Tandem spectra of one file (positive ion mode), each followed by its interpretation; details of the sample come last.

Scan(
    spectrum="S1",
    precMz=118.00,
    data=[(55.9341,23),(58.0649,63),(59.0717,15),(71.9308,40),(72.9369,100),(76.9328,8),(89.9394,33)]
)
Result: Likely inorganic or metal-containing ion. Estimated probability 0.80. Elutes at 10.4 min.

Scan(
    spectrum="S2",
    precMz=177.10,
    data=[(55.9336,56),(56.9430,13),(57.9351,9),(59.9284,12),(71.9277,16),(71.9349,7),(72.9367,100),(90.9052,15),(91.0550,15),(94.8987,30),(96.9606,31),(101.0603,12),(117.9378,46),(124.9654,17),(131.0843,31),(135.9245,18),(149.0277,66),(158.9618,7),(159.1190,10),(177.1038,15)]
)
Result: Likely inorganic or metal-containing ion. This scan alone may not settle the call. Estimated probability 0.78. Elutes at 10.4 min.

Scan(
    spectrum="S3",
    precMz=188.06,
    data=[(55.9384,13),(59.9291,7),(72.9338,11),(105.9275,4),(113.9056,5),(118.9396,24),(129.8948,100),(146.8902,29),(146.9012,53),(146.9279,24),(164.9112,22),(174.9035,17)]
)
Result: Likely inorganic or metal-containing ion. Estimated probability 0.80. Elutes at 10.4 min.

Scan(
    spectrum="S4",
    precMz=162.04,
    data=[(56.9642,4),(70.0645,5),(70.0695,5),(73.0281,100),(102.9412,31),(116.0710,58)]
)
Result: Not annotated. Elutes at 10.4 min.

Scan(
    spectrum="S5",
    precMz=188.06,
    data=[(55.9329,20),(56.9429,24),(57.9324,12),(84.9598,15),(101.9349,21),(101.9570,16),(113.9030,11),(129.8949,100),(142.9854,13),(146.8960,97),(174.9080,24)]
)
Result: Likely inorganic or metal-containing ion. Estimated probability 0.80. Elutes at 10.4 min.

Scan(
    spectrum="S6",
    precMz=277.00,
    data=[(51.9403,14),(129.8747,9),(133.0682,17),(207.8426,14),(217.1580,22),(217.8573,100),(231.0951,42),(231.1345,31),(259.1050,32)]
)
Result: Likely inorganic or metal-containing ion. This scan alone may not settle the call. Estimated probability 0.78. Elutes at 10.4 min.

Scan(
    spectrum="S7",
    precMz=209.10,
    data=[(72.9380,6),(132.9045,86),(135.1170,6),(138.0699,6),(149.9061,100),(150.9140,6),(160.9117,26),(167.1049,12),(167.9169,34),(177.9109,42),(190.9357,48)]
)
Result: Likely inorganic or metal-containing ion. Estimated probability 0.80. Elutes at 10.4 min.

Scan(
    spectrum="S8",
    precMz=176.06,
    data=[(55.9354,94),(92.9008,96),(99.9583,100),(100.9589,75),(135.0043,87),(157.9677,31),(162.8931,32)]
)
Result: Likely inorganic or metal-containing ion. This scan alone may not settle the call. Estimated probability 0.78. Elutes at 10.4 min.

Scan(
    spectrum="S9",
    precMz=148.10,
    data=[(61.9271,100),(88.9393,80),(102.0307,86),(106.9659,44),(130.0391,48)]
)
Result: Likely inorganic or metal-containing ion. This scan alone may not settle the call. Estimated probability 0.78. Elutes at 10.4 min.

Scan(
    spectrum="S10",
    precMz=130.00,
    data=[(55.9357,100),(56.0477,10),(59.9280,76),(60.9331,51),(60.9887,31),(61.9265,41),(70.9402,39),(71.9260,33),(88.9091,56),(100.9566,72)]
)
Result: Likely inorganic or metal-containing ion. Estimated probability 0.80. Elutes at 10.4 min.

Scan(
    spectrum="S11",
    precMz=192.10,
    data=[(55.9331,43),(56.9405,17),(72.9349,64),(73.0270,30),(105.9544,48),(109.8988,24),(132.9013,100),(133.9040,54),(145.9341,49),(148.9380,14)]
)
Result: Likely inorganic or metal-containing ion. This scan alone may not settle the call. Estimated probability 0.78. Elutes at 10.4 min.

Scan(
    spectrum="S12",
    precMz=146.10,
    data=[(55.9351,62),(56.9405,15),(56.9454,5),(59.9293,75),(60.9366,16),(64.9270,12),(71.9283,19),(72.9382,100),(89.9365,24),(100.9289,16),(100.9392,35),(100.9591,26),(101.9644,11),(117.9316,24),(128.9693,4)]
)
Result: Likely inorganic or metal-containing ion. Estimated probability 0.80. Elutes at 10.4 min.

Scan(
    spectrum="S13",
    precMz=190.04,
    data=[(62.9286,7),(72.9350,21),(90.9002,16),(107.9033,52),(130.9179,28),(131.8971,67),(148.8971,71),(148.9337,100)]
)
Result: Likely inorganic or metal-containing ion. Estimated probability 0.80. Elutes at 10.4 min.

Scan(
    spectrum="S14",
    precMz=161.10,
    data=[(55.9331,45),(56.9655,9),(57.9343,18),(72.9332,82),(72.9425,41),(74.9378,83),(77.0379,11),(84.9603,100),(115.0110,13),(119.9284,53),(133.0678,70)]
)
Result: Likely inorganic or metal-containing ion. This scan alone may not settle the call. Estimated probability 0.78. The spectrum may be mixed. Elutes at 10.4 min.

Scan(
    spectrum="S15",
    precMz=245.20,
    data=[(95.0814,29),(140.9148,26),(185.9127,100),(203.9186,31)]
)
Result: Likely inorganic or metal-containing ion. This scan alone may not settle the call. Estimated probability 0.78. Elutes at 10.4 min.

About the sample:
Organism or sample type: Mus musculus
Mass spectrometer: ABI Sciex 5600 TripleTOF
Genotype: wild type
Material: serum
Treatment: untreated control
Run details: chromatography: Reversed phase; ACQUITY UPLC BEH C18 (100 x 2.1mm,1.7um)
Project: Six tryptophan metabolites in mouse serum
